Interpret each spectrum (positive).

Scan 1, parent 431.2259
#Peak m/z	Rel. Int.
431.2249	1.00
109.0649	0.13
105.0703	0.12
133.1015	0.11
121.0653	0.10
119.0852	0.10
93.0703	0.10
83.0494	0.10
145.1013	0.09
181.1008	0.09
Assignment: Tentative composition C19H36NaO9+. Another ion of the same compound would help confirm this. Estimated probability 0.59. Elutes at 384 s.
Assigned peaks: 431.2249 C19H36NaO9+ (precursor); 181.1008 C14H13+; 145.1013 C11H13+; 133.1015 C10H13+; 121.0653 C8H9O+; 119.0852 C9H11+; 109.0649 C7H9O+; 105.0703 C8H9+; 93.0703 C7H9+; 83.0494 C5H7O+

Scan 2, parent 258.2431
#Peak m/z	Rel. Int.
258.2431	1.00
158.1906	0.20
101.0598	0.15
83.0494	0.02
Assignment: C15H32NO2+; most likely C15H32NO2 as [M]+. No structure assigned. Estimated probability 0.81. Elutes at 391 s.
Assigned peaks: 258.2431 C15H32NO2+ (precursor); 158.1906 C10H24N+; 101.0598 C5H9O2+; 83.0494 C5H7O+
Possible structures for C15H32NO2 [M]+ (probability): CCCCCCCC[N+](C)(C)CCCCC(=O)O (in silico): 0.20; something else: 0.80

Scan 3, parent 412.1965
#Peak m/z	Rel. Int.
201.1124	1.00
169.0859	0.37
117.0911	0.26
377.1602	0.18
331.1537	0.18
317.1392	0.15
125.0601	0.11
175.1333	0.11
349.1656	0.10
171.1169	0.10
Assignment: Losses from the precursor: H2O + NH3 to 377.1602. Formula candidates: C20H30NO8+ 0.86. If right, neutral C20H26O8, [M+NH4]+. If C20H30NO8+: fragments: 377.1602 C20H25O7+, 349.1656 C19H25O6+, 331.1537 C19H23O5+, 317.1392 C18H21O5+, 201.1124 C10H17O4+, 175.1333 C9H19O3+, 171.1169 C13H15+, 169.0859 C9H13O3+, 125.0601 C7H9O2+, 117.0911 C6H13O2+. Elutes at 378 s.

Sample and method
Source given for the study: environmental samples
Acquired on: Q Exactive
Material: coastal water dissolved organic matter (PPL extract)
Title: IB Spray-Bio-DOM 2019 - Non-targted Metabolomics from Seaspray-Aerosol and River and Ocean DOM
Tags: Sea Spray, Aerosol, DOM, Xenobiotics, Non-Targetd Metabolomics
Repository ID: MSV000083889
